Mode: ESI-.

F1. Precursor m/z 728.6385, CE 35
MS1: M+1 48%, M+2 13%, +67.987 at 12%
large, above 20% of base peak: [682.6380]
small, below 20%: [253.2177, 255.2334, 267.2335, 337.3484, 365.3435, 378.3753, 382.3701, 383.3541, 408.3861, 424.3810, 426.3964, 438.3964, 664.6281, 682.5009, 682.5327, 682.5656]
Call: Ion formula C43H86NO7-; adduct and structure open. Another ion of the same compound would help confirm this. Elutes at 9.9 min.

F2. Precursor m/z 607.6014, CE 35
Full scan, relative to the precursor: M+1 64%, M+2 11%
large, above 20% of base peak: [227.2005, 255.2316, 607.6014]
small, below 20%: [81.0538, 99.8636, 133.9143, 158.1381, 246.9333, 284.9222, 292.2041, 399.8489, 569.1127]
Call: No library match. Candidate ion formulas, none certain: C40H79O3- (40% of fragment height). The first would be C40H80O3 as [M-H]-. Under C40H79O3-: fragments: 255.2316 C16H31O2-, 227.2005 C14H27O2-. Elutes at 10.4 min.

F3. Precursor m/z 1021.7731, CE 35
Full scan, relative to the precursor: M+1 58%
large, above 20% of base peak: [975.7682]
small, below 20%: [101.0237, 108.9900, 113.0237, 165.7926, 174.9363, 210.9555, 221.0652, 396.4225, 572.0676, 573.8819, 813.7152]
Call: Best ion formula, uncertain: C56H109O15-. Elutes at 9.9 min.
Annotated peaks: 221.0652 = C8H13O7- | 813.7152 = C49H97O8- | 975.7682 = C55H107O13- (loss of CH2O2)

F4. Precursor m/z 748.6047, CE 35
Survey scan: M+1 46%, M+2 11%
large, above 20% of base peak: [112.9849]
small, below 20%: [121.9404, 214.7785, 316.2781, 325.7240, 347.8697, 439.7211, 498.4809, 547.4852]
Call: Best ion formula, uncertain: C43H83NNaO7-. Another ion of the same compound would help confirm this. Elutes at 10.2 min.
Annotated peaks: 112.9849 = C2H2NaO4-

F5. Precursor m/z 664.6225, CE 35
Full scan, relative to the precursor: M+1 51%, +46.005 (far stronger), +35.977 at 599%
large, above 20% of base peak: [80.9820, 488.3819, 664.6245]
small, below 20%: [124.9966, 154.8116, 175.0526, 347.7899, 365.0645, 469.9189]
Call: Best ion formula, uncertain: C42H82NO4-. Another ion of the same compound would help confirm this. Much of the strong signal is not assigned to this ion. Elutes at 10.2 min.

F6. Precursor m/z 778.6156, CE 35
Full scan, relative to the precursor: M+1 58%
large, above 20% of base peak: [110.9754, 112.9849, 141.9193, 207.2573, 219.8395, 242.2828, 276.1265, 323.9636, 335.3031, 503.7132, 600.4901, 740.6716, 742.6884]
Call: Best ion formula, uncertain: C44H85NNaO8-. Another ion of the same compound would help confirm this. Much of the strong signal is not assigned to this ion. Elutes at 10.2 min.

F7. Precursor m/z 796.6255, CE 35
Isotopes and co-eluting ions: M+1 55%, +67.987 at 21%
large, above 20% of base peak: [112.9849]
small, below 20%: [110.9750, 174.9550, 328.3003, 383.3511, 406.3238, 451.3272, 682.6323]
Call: Best ion formula, uncertain: C44H87NNaO9-. Another ion of the same compound would help confirm this. Elutes at 9.9 min.
Annotated peaks: 112.9849 = C2H2NaO4- | 682.6323 = C42H84NO5-

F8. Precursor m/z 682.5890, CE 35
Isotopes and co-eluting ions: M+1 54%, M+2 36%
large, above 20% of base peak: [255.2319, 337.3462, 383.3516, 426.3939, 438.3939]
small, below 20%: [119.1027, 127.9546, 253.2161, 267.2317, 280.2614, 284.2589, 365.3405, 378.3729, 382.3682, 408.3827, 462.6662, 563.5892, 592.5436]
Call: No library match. Candidate ion formulas, none certain: C42H81ClNO3- (76% of fragment height); C41H81NO4P- (80% of fragment height). Elutes at 9.9 min.

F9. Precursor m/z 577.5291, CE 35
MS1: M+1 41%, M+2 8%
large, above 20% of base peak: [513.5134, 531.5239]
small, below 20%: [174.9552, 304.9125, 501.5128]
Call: Reads as inorganic or metal-containing ion. Elutes at 10.0 min.

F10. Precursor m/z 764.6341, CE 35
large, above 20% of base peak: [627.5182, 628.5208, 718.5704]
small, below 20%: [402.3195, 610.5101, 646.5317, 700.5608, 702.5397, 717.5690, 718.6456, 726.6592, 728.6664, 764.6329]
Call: Best ion formula, uncertain: C44H87NNaO7-. Another ion of the same compound would help confirm this. The spectrum may be mixed. Elutes at 10.1 min.

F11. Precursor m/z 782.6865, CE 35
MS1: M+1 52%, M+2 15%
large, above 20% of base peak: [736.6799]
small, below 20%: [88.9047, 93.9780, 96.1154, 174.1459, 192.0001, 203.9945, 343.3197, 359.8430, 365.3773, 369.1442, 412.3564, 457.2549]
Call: Best ion formula, uncertain: C47H92NO7-. A better scan would help confirm this. Elutes at 10.3 min.
Annotated peaks: 343.3197 = C21H43O3- | 365.3773 = C25H49O- | 412.3564 = C28H46NO- | 736.6799 = C46H90NO5- (loss of CH2O2)

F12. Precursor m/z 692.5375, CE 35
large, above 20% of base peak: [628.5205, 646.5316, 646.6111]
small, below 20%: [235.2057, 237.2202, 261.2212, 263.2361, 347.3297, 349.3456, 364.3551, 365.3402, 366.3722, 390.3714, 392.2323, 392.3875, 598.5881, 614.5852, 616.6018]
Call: Reads as inorganic or metal-containing ion. A better scan would help confirm this. The spectrum may be mixed. Elutes at 10.0 min.

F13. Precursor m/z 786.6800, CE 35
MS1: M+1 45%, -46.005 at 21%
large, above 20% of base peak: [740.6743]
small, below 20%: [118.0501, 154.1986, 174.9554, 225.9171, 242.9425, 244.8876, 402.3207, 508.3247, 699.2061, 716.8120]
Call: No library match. No formula scored well. Neutral losses: CH2O2 to 740.6743. Elutes at 10.2 min.

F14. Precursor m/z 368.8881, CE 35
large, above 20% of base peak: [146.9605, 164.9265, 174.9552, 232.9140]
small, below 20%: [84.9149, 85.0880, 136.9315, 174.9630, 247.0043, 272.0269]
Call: Reads as inorganic or metal-containing ion. The spectrum may be mixed. Elutes at 10.3 min.

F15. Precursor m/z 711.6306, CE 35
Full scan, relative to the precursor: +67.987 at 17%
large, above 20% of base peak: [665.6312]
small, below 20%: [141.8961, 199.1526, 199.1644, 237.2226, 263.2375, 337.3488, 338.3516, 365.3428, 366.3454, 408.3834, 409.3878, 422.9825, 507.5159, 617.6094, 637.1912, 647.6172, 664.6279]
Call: Ion formula C43H84NO6-; adduct and structure open. What was isolated is the M+1 isotope of that ion. Elutes at 10.1 min.

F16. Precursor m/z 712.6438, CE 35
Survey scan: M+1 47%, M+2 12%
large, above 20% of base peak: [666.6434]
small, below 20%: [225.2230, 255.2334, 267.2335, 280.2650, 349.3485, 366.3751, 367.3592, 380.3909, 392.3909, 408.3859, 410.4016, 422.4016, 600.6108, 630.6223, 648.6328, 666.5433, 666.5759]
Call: Best ion formula, uncertain: C43H86NO6-. A better scan would help confirm this. Elutes at 10.1 min.

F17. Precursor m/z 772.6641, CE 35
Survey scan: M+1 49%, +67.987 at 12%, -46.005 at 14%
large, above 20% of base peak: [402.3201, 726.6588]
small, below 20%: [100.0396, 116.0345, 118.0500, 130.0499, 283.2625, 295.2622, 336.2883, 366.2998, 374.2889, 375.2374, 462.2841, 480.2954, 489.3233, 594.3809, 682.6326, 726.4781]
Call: Best ion formula, uncertain: C45H90NO8-. Likely class: Sphingolipids. Elutes at 10.0 min.
Annotated peaks: 118.0500 = C4H8NO3- | 130.0499 = C5H8NO3- | 295.2622 = C19H35O2- | 374.2889 = C20H40NO5- | 402.3201 = C22H44NO5- | 726.6588 = C44H88NO6- (loss of CH2O2)

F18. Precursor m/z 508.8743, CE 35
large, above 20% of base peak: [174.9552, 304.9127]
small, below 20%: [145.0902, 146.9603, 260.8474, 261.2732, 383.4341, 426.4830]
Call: Reads as inorganic or metal-containing ion. The spectrum may be mixed. Elutes at 10.3 min.

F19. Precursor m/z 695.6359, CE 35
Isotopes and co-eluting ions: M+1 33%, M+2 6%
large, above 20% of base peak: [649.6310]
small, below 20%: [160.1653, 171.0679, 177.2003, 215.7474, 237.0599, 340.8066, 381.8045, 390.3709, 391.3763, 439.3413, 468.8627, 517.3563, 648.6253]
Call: Ion formula C43H84NO5-; adduct and structure open. What was isolated is the M+1 isotope of that ion. Elutes at 10.0 min.

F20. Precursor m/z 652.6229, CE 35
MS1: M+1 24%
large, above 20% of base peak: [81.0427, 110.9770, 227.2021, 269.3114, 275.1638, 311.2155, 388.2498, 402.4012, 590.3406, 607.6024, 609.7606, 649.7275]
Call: Best ion formula, uncertain: C41H82NO4-. Much of the strong signal is not assigned to this ion. Elutes at 10.4 min.

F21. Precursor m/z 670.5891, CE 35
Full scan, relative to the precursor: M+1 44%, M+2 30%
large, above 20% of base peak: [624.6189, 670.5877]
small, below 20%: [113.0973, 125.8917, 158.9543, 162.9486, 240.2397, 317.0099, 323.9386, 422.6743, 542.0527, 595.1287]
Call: Reads as inorganic or metal-containing ion. Elutes at 10.2 min.

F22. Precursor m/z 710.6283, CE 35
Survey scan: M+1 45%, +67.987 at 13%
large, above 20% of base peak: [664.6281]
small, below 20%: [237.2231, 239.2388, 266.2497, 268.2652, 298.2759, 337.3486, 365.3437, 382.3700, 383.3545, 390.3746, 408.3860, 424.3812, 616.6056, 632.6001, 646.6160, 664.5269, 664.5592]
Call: Ion formula C43H84NO6-; adduct and structure open. A better scan would help confirm this. Elutes at 10.2 min.

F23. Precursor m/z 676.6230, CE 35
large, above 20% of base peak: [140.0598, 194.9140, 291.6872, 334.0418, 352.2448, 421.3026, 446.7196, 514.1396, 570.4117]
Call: Best ion formula, uncertain: C43H82NO4-. Another ion of the same compound would help confirm this. Much of the strong signal is not assigned to this ion. The spectrum may be mixed. Elutes at 10.3 min.

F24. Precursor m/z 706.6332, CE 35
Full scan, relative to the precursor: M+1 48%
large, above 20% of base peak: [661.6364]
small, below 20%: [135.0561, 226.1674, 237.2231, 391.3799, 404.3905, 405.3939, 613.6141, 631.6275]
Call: Ion formula C44H84NO5-; adduct and structure open. A better scan would help confirm this. Elutes at 10.2 min.

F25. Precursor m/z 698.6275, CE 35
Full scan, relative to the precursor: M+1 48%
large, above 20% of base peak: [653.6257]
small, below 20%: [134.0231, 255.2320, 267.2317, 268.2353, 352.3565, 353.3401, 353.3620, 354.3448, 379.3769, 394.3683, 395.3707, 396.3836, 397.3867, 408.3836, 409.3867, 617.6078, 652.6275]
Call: Best ion formula, uncertain: C42H84NO6-. A better scan would help confirm this. Much of the strong signal is not assigned to this ion. Elutes at 9.9 min.

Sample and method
Species: Homo sapiens
Acquired on: Obitrap ID-X Tribrid
Study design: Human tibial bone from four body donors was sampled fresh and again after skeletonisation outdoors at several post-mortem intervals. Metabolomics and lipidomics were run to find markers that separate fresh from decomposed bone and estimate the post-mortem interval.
Decomposition stage: Skeletonised
Material: tibial bone
Time: 872 days post-mortem
Method: HILIC, negative ESI, metabolomics
Clinical group: deceased body donor
Study: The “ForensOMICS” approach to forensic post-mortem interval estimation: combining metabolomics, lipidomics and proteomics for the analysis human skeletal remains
